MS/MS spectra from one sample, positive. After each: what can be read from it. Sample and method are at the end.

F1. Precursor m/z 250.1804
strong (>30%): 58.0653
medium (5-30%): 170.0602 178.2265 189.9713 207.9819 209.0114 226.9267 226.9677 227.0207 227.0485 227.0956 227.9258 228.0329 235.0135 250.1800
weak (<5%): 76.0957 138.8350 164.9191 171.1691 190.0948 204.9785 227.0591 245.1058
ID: C15H24NO2+; most likely C15H23NO2 as [M+H]+. No structure assigned. A better scan would help confirm this. (p = 0.87). Collision energy 20.
Possible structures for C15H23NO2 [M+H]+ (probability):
  N,O-Desmethyltramadol, CN(C)CC1CCCCC1(O)c1cccc(O)c1 34%
  COc1cccc(C2(O)CCCC2CN(C)C)c1 4%
  not listed 62%

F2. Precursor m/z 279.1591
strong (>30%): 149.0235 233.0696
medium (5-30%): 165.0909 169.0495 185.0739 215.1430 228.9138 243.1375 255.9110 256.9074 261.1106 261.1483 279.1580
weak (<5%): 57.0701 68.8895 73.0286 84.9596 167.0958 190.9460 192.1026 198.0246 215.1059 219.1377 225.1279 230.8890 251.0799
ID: Mass differences fit 2 H2O to 243.1375. C16H23O4+; most likely C16H22O4 as [M+H]+. No structure assigned. (p = 0.75). Collision energy 20.
Possible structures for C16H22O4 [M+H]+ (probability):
  Dibutyl phthalate, CCCCOC(=O)c1ccccc1C(=O)OCCCC 24%
  Diisobutyl phthalate, CC(C)COC(=O)c1ccccc1C(=O)OCC(C)C 7%
  Octyl hydrogen phthalate, CCCCCCCCOC(=O)c1ccccc1C(=O)O 6%
  not listed 63%

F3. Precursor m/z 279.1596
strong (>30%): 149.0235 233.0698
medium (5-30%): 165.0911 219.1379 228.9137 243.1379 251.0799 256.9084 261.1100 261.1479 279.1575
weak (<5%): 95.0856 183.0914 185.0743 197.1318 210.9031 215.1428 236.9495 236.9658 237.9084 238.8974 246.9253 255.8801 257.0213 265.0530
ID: C16H23O4+; most likely C16H22O4 as [M+H]+. No structure assigned. (p = 0.90). Collision energy 20.
Possible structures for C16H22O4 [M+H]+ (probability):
  Diisobutyl phthalate, CC(C)COC(=O)c1ccccc1C(=O)OCC(C)C 5%
  Octyl hydrogen phthalate, CCCCCCCCOC(=O)c1ccccc1C(=O)O 4%
  Dibutyl phthalate, CCCCOC(=O)c1ccccc1C(=O)OCCCC 4%
  not listed 87%

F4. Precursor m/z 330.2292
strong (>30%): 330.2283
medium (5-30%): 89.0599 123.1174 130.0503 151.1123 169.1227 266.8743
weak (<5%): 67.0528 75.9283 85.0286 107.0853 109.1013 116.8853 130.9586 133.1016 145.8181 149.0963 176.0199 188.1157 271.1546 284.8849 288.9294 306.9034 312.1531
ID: Mass differences fit C3H9N to 271.1546. Tentatively the lipid CAR 10:1;O (C17H31NO5, [M+H]+). A better scan would help confirm this. (p = 0.56). Collision energy 20.

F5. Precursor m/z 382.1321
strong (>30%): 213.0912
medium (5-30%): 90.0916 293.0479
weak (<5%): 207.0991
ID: C18H24NO6S+; most likely C18H23NO6S as [M+H]+. No structure assigned. (p = 0.78). Collision energy 20.

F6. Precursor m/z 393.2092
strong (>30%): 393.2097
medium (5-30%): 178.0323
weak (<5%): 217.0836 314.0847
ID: Composition C16H34NaO9+; not identified further. This ion alone may not settle the call. Collision energy 20.

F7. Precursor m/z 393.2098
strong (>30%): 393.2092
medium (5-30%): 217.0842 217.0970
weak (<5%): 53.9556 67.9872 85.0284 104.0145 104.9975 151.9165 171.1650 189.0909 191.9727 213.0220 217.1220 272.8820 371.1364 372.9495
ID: Composition C16H34NaO9+; not identified further. This ion alone may not settle the call. Collision energy 20.

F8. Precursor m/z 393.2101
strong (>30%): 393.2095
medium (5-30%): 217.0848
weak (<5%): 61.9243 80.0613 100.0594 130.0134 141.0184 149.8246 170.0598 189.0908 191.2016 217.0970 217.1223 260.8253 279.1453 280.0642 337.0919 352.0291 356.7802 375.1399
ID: Composition C16H34NaO9+; not identified further. This ion alone may not settle the call. Collision energy 20.

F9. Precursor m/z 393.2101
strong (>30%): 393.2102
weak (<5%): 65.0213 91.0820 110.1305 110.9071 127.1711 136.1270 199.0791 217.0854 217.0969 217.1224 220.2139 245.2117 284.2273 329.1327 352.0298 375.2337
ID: Composition C16H34NaO9+; not identified further. This ion alone may not settle the call. Collision energy 20.

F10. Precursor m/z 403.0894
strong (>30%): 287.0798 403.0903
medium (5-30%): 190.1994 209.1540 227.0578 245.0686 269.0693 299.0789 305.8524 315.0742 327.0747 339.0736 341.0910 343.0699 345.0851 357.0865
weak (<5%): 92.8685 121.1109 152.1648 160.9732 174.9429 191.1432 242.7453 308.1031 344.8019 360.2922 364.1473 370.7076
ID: Mass differences fit CH2O2 + H2O to 339.0736, C6H8O6 to 227.0578. Tentative formulas, best first: C15H20N2O9P+ (score 0.11, explains 71%). Collision energy 20.

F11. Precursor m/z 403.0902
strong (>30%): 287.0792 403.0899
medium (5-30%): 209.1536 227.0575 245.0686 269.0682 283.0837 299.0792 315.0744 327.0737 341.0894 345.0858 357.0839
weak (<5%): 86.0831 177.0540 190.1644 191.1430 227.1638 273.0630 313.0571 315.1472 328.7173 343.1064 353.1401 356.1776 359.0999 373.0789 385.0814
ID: Mass differences fit CH2O2 to 357.0839, C6H8O6 to 227.0575. Tentative formulas, best first: C15H20N2O9P+ (score 0.73, explains 72%); C20H16N2NaO6+ (score 0.16, explains 74%). If right, neutral C15H19N2O9P, [M+H]+. Collision energy 20.

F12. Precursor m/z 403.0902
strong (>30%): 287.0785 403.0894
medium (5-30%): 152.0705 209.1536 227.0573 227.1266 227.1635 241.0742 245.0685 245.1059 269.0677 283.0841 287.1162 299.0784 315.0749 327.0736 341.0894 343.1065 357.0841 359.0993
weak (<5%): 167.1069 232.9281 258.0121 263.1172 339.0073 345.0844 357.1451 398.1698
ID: Mass differences fit CH2O2 to 357.0841, C6H8O6 to 227.0573. Fragments with one fitting formula: 167.1069 C10H15O2+, 152.0705 C8H10NO2+. Collision energy 20.

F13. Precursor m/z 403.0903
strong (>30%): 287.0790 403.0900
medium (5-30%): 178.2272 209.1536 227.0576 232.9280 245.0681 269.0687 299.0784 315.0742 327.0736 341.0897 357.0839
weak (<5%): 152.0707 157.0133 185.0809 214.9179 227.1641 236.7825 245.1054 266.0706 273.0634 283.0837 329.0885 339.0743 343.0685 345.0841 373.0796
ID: Mass differences fit CH2O2 to 357.0839, C6H8O6 to 227.0576. Fragments with one fitting formula: 157.0133 C6H5O5+, 152.0707 C8H10NO2+. Collision energy 20.

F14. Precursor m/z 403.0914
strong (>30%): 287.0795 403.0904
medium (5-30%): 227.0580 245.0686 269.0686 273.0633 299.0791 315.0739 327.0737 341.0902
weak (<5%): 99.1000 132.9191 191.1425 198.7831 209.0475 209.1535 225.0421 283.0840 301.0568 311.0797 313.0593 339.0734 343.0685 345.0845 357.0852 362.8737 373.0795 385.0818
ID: Tentative formulas, best first: C15H20N2O9P+ (score 0.13, explains 86%). Collision energy 20.

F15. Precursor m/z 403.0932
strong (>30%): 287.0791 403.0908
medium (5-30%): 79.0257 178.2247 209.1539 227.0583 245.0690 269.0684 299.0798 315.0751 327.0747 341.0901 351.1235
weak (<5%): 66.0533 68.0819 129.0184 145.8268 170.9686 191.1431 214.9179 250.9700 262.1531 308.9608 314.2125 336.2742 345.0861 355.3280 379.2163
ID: Tentative composition C22H15N2O6+. Collision energy 20.

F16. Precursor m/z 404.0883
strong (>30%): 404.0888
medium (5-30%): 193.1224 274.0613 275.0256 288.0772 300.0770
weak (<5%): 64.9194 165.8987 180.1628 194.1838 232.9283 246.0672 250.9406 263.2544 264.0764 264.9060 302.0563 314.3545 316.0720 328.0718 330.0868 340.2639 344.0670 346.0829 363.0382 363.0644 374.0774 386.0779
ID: Mass differences fit CH2O to 374.0774, C2H4O2 to 344.0670, C2H2O3 to 330.0868. Collision energy 20.

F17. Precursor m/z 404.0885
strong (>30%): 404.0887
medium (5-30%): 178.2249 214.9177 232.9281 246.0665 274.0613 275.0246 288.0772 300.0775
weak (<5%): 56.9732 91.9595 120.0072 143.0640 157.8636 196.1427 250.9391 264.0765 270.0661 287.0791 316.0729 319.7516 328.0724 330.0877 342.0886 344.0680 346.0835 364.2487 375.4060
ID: Mass differences fit C2H4O2 to 344.0680, C2H2O3 to 330.0877. Tentative formulas, best first: C21H14N3O6+ (score 0.32, explains 68%). Collision energy 20.

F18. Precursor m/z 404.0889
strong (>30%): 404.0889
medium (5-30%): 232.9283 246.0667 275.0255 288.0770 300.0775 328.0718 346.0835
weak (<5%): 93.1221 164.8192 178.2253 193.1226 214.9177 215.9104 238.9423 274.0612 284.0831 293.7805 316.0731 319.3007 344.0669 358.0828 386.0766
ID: Mass differences fit CH2O2 to 358.0828, C2H4O2 to 344.0669. Tentative formulas, best first: C21H14N3O6+ (score 0.27, explains 57%). Collision energy 20.

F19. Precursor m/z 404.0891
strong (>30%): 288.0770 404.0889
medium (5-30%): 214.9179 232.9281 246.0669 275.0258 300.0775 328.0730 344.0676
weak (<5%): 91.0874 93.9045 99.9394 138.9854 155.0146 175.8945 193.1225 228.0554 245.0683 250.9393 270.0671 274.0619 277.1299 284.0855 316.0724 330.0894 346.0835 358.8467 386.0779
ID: Mass differences fit H2O to 386.0779, C2H4O2 to 344.0676, C2H2O3 to 330.0894. Collision energy 20.

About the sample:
Source given for the study: Homo sapiens
Title: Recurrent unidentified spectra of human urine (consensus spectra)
